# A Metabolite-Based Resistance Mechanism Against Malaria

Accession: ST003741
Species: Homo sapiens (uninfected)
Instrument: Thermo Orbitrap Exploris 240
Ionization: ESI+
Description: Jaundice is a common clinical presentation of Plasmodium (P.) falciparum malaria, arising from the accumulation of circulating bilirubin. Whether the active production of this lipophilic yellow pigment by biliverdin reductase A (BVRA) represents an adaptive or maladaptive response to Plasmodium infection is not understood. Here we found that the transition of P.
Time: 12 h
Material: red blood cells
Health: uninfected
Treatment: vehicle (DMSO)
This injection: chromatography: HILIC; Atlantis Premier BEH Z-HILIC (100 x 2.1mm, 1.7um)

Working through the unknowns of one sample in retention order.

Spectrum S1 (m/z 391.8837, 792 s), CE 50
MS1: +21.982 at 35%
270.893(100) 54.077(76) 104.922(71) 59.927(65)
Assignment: Reads as inorganic or metal-containing ion.

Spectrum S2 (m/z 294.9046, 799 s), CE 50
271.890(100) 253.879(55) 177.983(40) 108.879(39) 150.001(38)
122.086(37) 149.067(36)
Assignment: Reads as inorganic or metal-containing ion.

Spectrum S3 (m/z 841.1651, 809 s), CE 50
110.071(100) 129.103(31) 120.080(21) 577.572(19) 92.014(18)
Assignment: No confident match or formula. The spectrum may be mixed.

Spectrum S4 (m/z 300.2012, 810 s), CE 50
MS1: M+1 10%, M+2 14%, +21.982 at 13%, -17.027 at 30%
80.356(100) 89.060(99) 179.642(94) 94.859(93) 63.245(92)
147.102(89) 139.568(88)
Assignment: Ion formula probably C12H30NO7+. Much of the strong signal is not assigned to this ion.

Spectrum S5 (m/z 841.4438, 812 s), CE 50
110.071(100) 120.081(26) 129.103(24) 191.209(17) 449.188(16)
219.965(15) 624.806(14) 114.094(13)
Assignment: Not annotated. The spectrum may be mixed.

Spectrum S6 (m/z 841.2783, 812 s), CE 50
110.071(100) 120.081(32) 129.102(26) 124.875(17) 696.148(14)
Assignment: Unassigned. The spectrum may be mixed.

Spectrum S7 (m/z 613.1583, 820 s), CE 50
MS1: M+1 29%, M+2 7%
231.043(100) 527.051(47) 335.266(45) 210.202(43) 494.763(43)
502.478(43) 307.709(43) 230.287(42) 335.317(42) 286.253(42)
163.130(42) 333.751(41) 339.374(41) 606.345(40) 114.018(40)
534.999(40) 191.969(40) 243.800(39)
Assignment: Ion formula probably C20H33N6O12S2+. Much of the strong signal is not assigned to this ion.

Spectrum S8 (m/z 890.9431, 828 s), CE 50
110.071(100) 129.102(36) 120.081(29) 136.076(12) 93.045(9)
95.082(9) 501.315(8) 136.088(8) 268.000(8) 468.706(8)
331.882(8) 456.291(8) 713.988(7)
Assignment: No annotation.
